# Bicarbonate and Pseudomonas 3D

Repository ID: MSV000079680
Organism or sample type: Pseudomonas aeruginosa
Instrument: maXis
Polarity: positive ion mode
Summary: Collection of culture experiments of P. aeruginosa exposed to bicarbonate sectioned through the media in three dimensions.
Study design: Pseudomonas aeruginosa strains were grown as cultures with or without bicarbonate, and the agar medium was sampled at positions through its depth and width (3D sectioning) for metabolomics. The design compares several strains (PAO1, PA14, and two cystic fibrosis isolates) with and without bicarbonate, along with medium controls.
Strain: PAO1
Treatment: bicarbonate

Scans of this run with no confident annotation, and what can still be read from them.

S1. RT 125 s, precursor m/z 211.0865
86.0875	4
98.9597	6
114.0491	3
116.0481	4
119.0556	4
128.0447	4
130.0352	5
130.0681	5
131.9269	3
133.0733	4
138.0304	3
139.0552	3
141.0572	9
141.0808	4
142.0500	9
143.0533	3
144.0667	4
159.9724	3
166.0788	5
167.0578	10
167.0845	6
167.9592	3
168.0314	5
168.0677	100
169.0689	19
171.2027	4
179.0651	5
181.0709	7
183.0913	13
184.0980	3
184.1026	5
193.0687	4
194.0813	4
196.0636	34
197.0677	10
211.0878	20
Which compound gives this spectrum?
C13H11N2O+; most likely C13H10N2O as [M+H]+. No structure assigned. A better scan would help confirm this. (p = 0.89).
Ranked candidates: Pyocyanin, C[n+]1c2ccccc2nc2c([O-])cccc21 as [M+H]+, p=0.08; 1-Methoxyphenazine, COc1cccc2nc3ccccc3nc12 as [M+H]+, p=0.06; C[n+]1c2ccccc2nc2cc(O)ccc21 as [M]+, p=0.05; other, p=0.81

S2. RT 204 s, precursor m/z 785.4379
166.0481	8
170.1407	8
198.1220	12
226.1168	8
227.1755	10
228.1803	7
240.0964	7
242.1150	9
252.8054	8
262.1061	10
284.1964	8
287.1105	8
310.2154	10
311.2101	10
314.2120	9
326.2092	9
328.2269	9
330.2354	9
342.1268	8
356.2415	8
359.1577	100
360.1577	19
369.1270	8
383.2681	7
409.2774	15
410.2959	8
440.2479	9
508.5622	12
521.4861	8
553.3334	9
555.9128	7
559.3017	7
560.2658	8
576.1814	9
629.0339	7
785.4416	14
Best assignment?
C35H61N8O12+; most likely C35H60N8O12 as [M+H]+. No structure assigned. A better scan would help confirm this. (p = 0.88)

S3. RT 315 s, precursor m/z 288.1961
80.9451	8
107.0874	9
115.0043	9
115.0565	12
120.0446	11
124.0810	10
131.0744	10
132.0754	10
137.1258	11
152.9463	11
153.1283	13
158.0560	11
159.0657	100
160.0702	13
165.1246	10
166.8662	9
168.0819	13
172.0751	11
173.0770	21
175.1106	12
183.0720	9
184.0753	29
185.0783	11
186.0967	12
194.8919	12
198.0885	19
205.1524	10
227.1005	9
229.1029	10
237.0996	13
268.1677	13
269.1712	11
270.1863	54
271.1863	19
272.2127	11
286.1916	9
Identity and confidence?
Best ion formula, uncertain: C18H26NO2+. Some main peaks are unassigned, so the spectrum may be mixed.

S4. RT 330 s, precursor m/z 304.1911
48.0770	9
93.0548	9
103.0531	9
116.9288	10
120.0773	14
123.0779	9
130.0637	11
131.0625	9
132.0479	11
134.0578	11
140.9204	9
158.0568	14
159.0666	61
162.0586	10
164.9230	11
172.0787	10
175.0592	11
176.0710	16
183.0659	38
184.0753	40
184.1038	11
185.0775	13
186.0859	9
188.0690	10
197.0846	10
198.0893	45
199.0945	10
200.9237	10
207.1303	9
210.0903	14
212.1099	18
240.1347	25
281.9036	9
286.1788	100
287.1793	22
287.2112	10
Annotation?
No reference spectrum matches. No formula scored well. Losses from the precursor: H2O to 286.1788. By mass alone: 93.0548 C3H9O3+.

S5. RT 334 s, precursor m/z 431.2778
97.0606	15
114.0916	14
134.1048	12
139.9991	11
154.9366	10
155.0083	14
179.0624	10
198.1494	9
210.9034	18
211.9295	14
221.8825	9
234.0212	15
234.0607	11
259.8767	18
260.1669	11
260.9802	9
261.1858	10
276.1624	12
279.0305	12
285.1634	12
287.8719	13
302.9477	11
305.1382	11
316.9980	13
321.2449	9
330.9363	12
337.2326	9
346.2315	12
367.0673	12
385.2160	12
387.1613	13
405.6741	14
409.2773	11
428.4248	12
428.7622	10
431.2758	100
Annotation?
Best ion formula, uncertain: C24H40NaO5+. This ion alone may not settle the call. Some main peaks are unassigned, so the spectrum may be mixed.

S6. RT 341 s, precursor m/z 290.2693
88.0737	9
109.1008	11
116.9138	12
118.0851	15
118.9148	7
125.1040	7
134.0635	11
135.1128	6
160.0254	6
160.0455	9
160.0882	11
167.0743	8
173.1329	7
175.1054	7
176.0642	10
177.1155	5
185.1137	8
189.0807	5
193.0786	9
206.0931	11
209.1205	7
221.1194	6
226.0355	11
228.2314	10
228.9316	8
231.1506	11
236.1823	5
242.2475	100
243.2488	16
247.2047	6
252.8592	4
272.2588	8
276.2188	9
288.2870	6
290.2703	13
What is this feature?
C16H36NO3+; most likely C16H35NO3 as [M+H]+. No structure assigned. (p = 0.71)

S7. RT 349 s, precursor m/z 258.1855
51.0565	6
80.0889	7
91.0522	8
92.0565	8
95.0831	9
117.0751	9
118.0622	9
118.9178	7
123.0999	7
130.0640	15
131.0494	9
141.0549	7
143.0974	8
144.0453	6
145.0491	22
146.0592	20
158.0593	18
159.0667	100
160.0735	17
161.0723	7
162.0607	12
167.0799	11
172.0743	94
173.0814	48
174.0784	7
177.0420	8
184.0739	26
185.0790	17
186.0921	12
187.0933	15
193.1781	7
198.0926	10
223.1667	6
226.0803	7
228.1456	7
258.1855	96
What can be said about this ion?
C17H24NO+; most likely C17H23NO as [M+H]+. No structure assigned. Likely class: Quinolines and derivatives. (p = 0.83).
Ranked candidates for C17H23NO [M+H]+: 2-n-octyl-4-hydroxyquinoline, CCCCCCCCc1cc(=O)c2ccccc2[nH]1, p=0.18; 2-(4-methylheptyl)-1H-quinolin-4-one, CCCC(C)CCCc1cc(=O)c2ccccc2[nH]1, p=0.03; other, p=0.79

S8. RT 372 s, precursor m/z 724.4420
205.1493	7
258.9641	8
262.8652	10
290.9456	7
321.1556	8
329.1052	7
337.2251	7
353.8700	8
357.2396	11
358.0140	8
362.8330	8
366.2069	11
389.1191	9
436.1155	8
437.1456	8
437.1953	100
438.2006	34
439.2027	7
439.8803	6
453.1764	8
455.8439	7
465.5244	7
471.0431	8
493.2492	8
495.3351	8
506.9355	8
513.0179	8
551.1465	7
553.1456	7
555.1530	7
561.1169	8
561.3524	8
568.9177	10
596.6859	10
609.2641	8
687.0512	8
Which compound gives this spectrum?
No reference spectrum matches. Ranked ion formulas (unconfirmed): C35H67NO12P+, score 0.11; C42H62NO9+, score 0.10.

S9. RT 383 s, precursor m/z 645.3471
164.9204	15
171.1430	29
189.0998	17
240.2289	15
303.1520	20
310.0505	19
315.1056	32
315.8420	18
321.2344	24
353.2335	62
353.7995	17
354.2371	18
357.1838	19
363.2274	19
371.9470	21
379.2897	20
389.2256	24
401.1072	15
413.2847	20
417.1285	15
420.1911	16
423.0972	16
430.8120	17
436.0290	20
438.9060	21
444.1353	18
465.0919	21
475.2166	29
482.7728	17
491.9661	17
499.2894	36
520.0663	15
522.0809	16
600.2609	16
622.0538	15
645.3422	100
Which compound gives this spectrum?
Best ion formula, uncertain: C30H54NaO13+. A better scan would help confirm this. Some main peaks are unassigned, so the spectrum may be mixed.

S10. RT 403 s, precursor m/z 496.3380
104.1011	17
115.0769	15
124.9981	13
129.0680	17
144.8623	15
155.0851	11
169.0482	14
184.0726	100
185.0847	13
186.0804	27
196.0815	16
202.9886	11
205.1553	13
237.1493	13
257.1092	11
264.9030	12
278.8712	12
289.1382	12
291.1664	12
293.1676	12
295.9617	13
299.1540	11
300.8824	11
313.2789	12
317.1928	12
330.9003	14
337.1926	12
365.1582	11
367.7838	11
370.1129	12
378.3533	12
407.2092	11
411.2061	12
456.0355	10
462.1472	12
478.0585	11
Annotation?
Best ion formula, uncertain: C24H51NO7P+. A better scan would help confirm this.

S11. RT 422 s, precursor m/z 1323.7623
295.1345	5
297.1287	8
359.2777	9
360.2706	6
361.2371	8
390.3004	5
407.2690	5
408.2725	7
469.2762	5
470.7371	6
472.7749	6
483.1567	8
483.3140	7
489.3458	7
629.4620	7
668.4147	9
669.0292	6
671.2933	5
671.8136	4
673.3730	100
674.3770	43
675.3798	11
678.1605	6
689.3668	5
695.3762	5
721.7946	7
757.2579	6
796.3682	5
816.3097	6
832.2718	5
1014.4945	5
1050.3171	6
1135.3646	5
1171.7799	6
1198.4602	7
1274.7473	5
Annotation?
Best ion formula, uncertain: C64H116NaO26+. This ion alone may not settle the call. Some main peaks are unassigned, so the spectrum may be mixed.

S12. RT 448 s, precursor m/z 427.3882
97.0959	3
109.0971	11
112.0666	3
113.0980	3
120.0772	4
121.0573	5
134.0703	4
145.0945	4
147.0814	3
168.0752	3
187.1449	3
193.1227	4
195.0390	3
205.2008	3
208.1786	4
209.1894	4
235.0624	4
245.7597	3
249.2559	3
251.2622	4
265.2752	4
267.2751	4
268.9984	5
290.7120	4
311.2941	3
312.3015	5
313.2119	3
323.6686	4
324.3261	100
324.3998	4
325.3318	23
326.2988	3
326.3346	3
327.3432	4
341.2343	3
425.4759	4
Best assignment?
C25H51N2O3+; most likely C25H50N2O3 as [M+H]+. No structure assigned. Likely class: Carboxylic acids and derivatives. (p = 0.75).
Ranked candidates for C25H50N2O3 [M+H]+: carboxymethyl-dimethyl-[3-(octadecanoylamino)propyl]azanium, CCCCCCCCCCCCCCCCCC(=O)NCCC[N+](C)(C)CC(=O)[O-], p=0.38; CC(C)CCCCCCCCCCCCCCC(=O)NCCC[N+](C)(C)CC(=O)[O-], p=0.06; other, p=0.56

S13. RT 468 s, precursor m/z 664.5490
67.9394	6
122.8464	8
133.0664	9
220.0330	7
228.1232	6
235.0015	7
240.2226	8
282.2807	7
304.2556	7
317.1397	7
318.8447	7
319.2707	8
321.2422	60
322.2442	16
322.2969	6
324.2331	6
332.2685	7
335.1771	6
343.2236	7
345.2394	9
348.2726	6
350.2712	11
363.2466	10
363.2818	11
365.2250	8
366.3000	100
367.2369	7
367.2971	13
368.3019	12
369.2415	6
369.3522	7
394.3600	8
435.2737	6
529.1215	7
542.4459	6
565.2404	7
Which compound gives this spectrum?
Best ion formula, uncertain: C40H74NO6+. A better scan would help confirm this. (p = 0.81)

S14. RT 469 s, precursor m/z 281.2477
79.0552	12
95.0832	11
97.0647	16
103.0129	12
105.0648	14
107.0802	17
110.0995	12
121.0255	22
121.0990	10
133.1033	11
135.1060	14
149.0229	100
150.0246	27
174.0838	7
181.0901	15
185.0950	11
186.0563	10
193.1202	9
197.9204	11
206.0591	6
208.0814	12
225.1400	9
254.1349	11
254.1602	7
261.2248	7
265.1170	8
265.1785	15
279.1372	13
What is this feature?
Best ion formula, uncertain: C18H33O2+. A better scan would help confirm this. Some main peaks are unassigned, so the spectrum may be mixed.

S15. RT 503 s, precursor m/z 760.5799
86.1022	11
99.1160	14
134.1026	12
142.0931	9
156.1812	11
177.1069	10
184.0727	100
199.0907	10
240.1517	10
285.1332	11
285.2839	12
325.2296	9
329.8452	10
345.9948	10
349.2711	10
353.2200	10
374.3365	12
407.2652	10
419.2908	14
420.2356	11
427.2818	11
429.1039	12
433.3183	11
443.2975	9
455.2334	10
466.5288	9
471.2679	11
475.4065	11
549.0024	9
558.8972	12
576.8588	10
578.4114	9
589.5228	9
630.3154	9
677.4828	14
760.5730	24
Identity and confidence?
Tentatively the lipid PC 34:1 (C42H82NO8P, [M+H]+). A better scan would help confirm this. (p = 0.67)

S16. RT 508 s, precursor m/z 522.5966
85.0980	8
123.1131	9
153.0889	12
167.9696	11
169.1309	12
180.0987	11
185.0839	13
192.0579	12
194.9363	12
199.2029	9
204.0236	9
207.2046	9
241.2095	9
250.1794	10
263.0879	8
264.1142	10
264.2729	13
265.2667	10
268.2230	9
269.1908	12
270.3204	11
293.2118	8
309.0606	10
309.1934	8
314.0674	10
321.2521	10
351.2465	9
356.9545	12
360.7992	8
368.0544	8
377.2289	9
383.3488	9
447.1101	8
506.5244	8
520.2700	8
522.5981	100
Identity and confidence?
Best ion formula, uncertain: C36H76N+. Some main peaks are unassigned, so the spectrum may be mixed.
